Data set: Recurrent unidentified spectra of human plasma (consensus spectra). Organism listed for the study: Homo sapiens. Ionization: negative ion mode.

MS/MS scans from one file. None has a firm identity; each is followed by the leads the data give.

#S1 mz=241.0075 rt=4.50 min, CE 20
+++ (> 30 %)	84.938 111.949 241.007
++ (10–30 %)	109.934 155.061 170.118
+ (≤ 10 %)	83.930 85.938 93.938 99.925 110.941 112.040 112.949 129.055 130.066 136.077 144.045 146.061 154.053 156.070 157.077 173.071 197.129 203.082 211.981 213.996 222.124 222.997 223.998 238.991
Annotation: Neutral losses: H2O to 222.997, HCN to 213.996.

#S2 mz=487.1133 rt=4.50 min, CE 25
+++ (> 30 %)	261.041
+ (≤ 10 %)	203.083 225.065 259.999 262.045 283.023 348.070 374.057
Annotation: Formula candidates: C18H23N4O10S- 0.13.

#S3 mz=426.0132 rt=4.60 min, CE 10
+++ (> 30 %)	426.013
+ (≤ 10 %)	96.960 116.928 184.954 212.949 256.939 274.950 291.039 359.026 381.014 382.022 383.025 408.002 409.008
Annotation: Reads as inorganic or metal-containing ion. (p = 0.80)

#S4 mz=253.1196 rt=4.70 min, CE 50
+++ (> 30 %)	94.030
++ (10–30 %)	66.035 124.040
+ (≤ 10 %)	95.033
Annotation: C12H17N2O4-; most likely C12H18N2O4 as [M-H]-. No structure assigned. This scan alone may not settle the call. (p = 0.91).
Ranked candidates for C12H18N2O4 [M-H]-: 0.21 pyrraline, NC(CCCCn1c(C=O)ccc1CO)C(=O)O | 0.05 Pyridosine, Cc1cc(=O)c(O)cn1CCCCC(N)C(=O)O | 0.03 NC(CCCC[n+]1cc([O-])cc(CO)c1)C(=O)O | 0.03 CCCCC(Nn1c(C=O)ccc1CO)C(=O)O | 0.68 none of these
Peak assignments: m/z 124.040 C6H6NO2- | m/z 94.030 C5H4NO- | m/z 66.035 C4H4N-

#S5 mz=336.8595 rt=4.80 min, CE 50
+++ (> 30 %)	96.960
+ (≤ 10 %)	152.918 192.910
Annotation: Reads as inorganic or metal-containing ion. (p = 0.80)

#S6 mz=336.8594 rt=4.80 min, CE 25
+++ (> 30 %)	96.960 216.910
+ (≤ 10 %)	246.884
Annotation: Reads as inorganic or metal-containing ion. (p = 0.80)

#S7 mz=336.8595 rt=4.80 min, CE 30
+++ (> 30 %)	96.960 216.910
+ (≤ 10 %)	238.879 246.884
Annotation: Reads as inorganic or metal-containing ion. (p = 0.80)

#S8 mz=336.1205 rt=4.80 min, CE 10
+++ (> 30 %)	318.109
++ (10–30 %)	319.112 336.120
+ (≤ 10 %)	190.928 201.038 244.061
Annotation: [M-H]- of C15H19N3O6; a weak lead is Gly-Asp-Phe, NCC(=O)NC(CC(=O)O)C(=O)NC(Cc1ccccc1)C(=O)O or something close to it. This scan alone may not settle the call. (p = 0.52).
Ranked candidates for C15H19N3O6 [M-H]-: 0.52 Gly-Asp-Phe, NCC(=O)NC(CC(=O)O)C(=O)NC(Cc1ccccc1)C(=O)O | 0.48 none of these
Peak assignments: m/z 336.120 C15H18N3O6- precursor | m/z 318.109 C15H16N3O5- (loss of H2O) | m/z 244.061 C13H10NO4- (loss of C2H8N2O2)
